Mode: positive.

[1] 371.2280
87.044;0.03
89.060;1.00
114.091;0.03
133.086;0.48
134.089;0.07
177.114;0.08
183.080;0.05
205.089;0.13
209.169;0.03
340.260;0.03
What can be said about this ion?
[M+H]+ of C16H34O9; a weak lead is Octaethylene glycol, OCCOCCOCCOCCOCCOCCOCCOCCO or something close to it. Another ion of the same compound would help confirm this. tR 3.0 min.
Peaks: 183.080 = C13H11O+; 133.086 = C6H13O3+; 89.060 = C4H9O2+

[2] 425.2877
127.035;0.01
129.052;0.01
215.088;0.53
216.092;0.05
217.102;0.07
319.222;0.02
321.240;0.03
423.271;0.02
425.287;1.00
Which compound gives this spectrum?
C22H42NaO6+; most likely C22H42O6 as [M+Na]+. No structure assigned. tR 5.9 min.
Peaks: 425.287 = precursor; 321.240 = C18H34NaO3+; 215.088 = C8H16NaO5+

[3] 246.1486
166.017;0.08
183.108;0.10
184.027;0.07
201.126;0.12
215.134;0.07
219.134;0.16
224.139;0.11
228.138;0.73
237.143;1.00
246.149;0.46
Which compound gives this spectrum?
Neutral losses: H2O to 228.138, CH3NO to 201.126. tR 3.5 min.

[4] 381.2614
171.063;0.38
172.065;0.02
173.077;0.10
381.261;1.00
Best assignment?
Tentative composition C20H38NaO5+. tR 5.8 min.
Peaks: 381.261 = precursor; 173.077 = C6H14NaO4+; 171.063 = C6H12NaO4+

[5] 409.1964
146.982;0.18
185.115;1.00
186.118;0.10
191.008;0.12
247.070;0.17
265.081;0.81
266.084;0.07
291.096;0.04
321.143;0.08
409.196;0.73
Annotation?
[M+Na]+ of C16H35O8P; best candidate, uncertain: bis[2-(2-butoxyethoxy)ethyl] hydrogen phosphate, CCCCOCCOCCOP(=O)(O)OCCOCCOCCCC. Likely class: Organic phosphoric acids and derivatives. tR 4.5 min.
Peaks: 409.196 = precursor; 321.143 = C12H27NaO6P+; 265.081 = C8H19NaO6P+; 247.070 = C8H17NaO5P+; 191.008 = C4H9NaO5P+; 185.115 = C8H18NaO3+; 146.982 = C2H5NaO4P+
Chance of each structure for C16H35O8P [M+Na]+: 69% bis[2-(2-butoxyethoxy)ethyl] hydrogen phosphate, CCCCOCCOCCOP(=O)(O)OCCOCCOCCCC; 31% not listed

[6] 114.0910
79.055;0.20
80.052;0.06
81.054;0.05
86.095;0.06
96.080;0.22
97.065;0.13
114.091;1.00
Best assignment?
The ion is C6H12NO+. This scan alone may not settle the call. tR 1.3 min.

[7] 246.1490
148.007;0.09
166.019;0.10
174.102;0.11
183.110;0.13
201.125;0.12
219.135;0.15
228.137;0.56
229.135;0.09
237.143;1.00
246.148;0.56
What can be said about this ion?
Neutral losses: H2O to 228.137. tR 3.6 min.

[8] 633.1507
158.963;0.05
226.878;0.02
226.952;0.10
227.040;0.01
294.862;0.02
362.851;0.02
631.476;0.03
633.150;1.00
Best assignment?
Tentative composition C33H31Cl2N4O3S+. This scan alone may not settle the call. tR 8.9 min.
Peaks: 633.150 = precursor; 227.040 = C10H12ClN2S+
Chance of each structure for C33H30Cl2N4O3S [M+H]+: 8% Cc1cc(C)c(C2C(C#N)=C(N)N(c3ccc(Cl)c([N+](=O)[O-])c3)C3=C2C(=O)CC(C)(C)C3)cc1CSc1ccc(Cl)cc1; 4% Cc1cc(CSc2ccc(Cl)cc2)c(C)c(C2C(C#N)=C(N)N(c3cc([N+](=O)[O-])ccc3Cl)C3=C2C(=O)CC(C)(C)C3)c1; 4% Cc1cc(C)c(C2C(C#N)=C(N)N(c3cc([N+](=O)[O-])ccc3Cl)C3=C2C(=O)CC(C)(C)C3)cc1CSc1ccc(Cl)cc1; 3% Cc1cc(C)c(C2C(C#N)=C(N)N(c3ccc(Cl)cc3[N+](=O)[O-])C3=C2C(=O)CC(C)(C)C3)cc1CSc1ccc(Cl)cc1; 3% Cc1cc(CSc2ccc(Cl)cc2)c(C)c(C2C(C#N)=C(N)N(c3ccc(Cl)c([N+](=O)[O-])c3)C3=C2C(=O)CC(C)(C)C3)c1; 78% not listed

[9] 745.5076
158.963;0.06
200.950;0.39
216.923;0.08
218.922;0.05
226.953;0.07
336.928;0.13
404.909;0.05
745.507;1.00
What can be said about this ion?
Tentative composition C38H74NaO12+. Another ion of the same compound would help confirm this. tR 8.4 min.

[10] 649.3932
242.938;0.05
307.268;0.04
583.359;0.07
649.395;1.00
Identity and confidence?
Tentative composition C34H58NaO10+. tR 6.6 min.

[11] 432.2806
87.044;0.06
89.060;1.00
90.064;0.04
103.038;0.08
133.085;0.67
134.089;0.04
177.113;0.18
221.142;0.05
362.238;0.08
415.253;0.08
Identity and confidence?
Likely Nonaethylene glycol, OCCOCCOCCOCCOCCOCCOCCOCCOCCO (C18H38O10, [M+NH4]+). Likely class: Organooxygen compounds. tR 3.1 min.
Peaks: 415.253 = C18H39O10+; 133.085 = C6H13O3+ from *CCOCCOCCO; 103.038 = C4H7O3+; 89.060 = C4H9O2+ from *CCOCCO; 87.044 = C4H7O2+
Chance of each structure for C18H38O10 [M+NH4]+: 87% Nonaethylene glycol, OCCOCCOCCOCCOCCOCCOCCOCCOCCO; 13% not listed

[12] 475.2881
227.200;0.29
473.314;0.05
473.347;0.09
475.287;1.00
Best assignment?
Tentative composition C28H43O4S+. tR 6.9 min.
Peaks: 475.287 = precursor; 227.200 = C14H27O2+
Chance of each structure for C28H42O4S [M+H]+: 34% Lunacalcipol, C=C1C(=CC=C2CCCC3(C)C(C(C)CC=CS(=O)(=O)C(C)(C)C)=CCC23)CC(O)CC1O; 66% not listed

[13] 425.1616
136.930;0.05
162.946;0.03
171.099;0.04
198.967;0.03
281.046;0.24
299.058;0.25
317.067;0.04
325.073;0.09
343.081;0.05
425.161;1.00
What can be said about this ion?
Reads as metal adduct ion. tR 4.5 min.

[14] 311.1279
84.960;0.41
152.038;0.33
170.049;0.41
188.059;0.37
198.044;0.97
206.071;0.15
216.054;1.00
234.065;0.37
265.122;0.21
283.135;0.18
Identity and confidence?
Likely calcium adduct ion: CaC13H23N2O4+. tR 1.4 min.

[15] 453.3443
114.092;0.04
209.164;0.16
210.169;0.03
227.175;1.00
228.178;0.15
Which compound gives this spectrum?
Tentative composition C24H45N4O4+. tR 1.4 min.
Peaks: 227.175 = C12H23N2O2+; 209.164 = C12H21N2O+

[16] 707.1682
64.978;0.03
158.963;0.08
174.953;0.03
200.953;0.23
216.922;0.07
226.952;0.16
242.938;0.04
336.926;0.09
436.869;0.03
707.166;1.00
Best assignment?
Reads as siloxane background ion. This scan alone may not settle the call. tR 9.4 min.

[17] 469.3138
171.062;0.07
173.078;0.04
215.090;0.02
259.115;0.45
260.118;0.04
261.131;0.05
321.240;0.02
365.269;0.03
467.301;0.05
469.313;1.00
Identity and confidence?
Tentative formulas, best first: C24H46NaO7+ (score 0.53, explains 67%). Top candidate: [M+Na]+ of C24H46O7. If C24H46NaO7+: fragments: 365.269 C22H37O4+, 321.240 C18H34NaO3+, 261.131 C10H22NaO6+, 259.115 C10H20NaO6+, 173.078 C6H14NaO4+, 171.062 C6H12NaO4+. tR 5.9 min.

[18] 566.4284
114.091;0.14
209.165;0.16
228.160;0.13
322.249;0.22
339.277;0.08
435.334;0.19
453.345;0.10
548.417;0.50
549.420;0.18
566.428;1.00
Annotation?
C30H56N5O5+; most likely C30H55N5O5 as [M+H]+. No structure assigned. tR 3.7 min.
Peaks: 566.428 = precursor; 548.417 = C30H54N5O4+; 322.249 = C18H32N3O2+; 228.160 = C12H22NO3+; 209.165 = C12H21N2O+; 114.091 = C6H12NO+
Chance of each structure for C30H55N5O5 [M+H]+: 45% O=C1CCCCCNC(=O)CCCCCNC(=O)CCCCCNC(=O)CCCCCNC(=O)CCCCCN1; 55% not listed

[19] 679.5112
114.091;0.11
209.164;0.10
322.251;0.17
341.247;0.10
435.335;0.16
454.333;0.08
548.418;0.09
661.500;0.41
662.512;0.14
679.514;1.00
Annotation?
Tentative composition C36H67N6O6+. tR 3.9 min.
Peaks: 679.514 = precursor; 661.500 = C36H65N6O5+; 435.335 = C26H45NO4+•; 341.247 = C23H33O2+; 322.251 = C23H32N+; 209.164 = C12H21N2O+; 114.091 = C6H12NO+

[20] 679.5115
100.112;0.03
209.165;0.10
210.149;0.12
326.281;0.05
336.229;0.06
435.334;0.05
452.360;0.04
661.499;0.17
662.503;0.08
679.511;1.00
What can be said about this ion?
[M+H]+ of C36H66N6O6; best candidate, uncertain: O=C1CCCCC(=O)NCCCCCCNC(=O)CCCCC(=O)NCCCCCCNC(=O)CCCCC(=O)NCCCCCCN1. tR 4.0 min.
Peaks: 679.511 = precursor; 661.499 = C36H65N6O5+; 452.360 = C24H46N5O3+; 326.281 = C18H36N3O2+; 210.149 = C12H20NO2+; 209.165 = C12H21N2O+; 100.112 = C6H14N+
Chance of each structure for C36H66N6O6 [M+H]+: 60% O=C1CCCCC(=O)NCCCCCCNC(=O)CCCCC(=O)NCCCCCCNC(=O)CCCCC(=O)NCCCCCCN1; 40% not listed

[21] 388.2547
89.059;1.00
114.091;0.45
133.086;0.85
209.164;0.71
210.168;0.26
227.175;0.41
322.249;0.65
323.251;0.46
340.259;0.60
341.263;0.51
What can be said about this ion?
The ion is C16H38NO9+. Much of the strong signal is not assigned to this ion. tR 3.0 min.

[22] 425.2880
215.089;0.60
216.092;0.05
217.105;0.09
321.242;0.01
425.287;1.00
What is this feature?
C22H42NaO6+; most likely C22H42O6 as [M+Na]+. No structure assigned. tR 5.9 min.
Peaks: 425.287 = precursor; 217.105 = C8H18NaO5+; 215.089 = C8H16NaO5+

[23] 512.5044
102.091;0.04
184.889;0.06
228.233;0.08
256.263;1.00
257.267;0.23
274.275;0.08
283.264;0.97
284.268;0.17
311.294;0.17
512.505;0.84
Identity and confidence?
The ion is C32H66NO3+. tR 9.1 min.

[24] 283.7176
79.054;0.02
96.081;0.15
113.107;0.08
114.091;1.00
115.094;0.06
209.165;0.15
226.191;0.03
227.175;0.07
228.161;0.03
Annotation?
Unknown. tR 3.7 min.

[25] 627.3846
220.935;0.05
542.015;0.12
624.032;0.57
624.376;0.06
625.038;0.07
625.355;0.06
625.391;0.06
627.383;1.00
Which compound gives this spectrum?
Tentative composition C33H51N6O6+. This scan alone may not settle the call. tR 6.6 min.

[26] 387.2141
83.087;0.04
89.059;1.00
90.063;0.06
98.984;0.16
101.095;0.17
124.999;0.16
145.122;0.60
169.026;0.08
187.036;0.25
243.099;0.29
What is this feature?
Likely bis[2-(2-butoxyethoxy)ethyl] hydrogen phosphate, CCCCOCCOCCOP(=O)(O)OCCOCCOCCCC (C16H35O8P, [M+H]+). Likely class: Organic phosphoric acids and derivatives. tR 4.4 min.
Peaks: 243.099 = C8H20O6P+ from *OP(=O)(O)OCCOCCOCCCC; 187.036 = C4H12O6P+; 169.026 = C4H10O5P+; 145.122 = C8H17O2+ from *CCOCCOCCCC; 124.999 = C2H6O4P+; 101.095 = C6H13O+ from *CCOCCCC; 98.984 = H4O4P+; 89.059 = C4H9O2+
Chance of each structure for C16H35O8P [M+H]+: 70% bis[2-(2-butoxyethoxy)ethyl] hydrogen phosphate, CCCCOCCOCCOP(=O)(O)OCCOCCOCCCC; 30% not listed

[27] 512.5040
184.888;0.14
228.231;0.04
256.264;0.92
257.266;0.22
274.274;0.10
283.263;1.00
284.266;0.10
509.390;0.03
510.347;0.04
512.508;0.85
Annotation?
Tentative formulas, best first: C32H66NO3+ (score 0.79, explains 62%). Top candidate: [M+H]+ of C32H65NO3. If C32H66NO3+: fragment formulas: 283.263 C18H35O2+, 274.274 C16H36NO2+, 256.264 C16H34NO+, 228.231 C14H30NO+. tR 9.0 min.

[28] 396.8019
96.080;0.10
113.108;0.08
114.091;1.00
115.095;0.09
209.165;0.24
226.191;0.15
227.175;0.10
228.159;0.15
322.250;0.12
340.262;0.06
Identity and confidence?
No confident match or formula. tR 4.0 min.

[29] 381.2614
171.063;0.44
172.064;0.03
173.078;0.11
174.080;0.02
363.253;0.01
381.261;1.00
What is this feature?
Tentative composition C20H38NaO5+. tR 5.8 min.
Peaks: 381.261 = precursor; 173.078 = C6H14NaO4+; 171.063 = C6H12NaO4+

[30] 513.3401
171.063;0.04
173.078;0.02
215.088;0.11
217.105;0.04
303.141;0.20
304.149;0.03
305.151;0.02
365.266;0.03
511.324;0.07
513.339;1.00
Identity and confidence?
C26H50NaO8+; most likely C26H50O8 as [M+Na]+. No structure assigned. tR 5.9 min.
Peaks: 513.339 = precursor; 365.266 = C20H38NaO4+; 303.141 = C12H24NaO7+; 217.105 = C8H18NaO5+; 215.088 = C8H16NaO5+; 173.078 = C6H14NaO4+; 171.063 = C6H12NaO4+

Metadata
Source given for the study: Marine Sediment
MS platform: impact
Method: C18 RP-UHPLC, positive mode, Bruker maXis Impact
Extract: 50% methanol
Material: marine reef sediment
Dataset: SEED Sediment Samples Dec 2018
Tags: Marine Sediment, Reef, Soil
Accession: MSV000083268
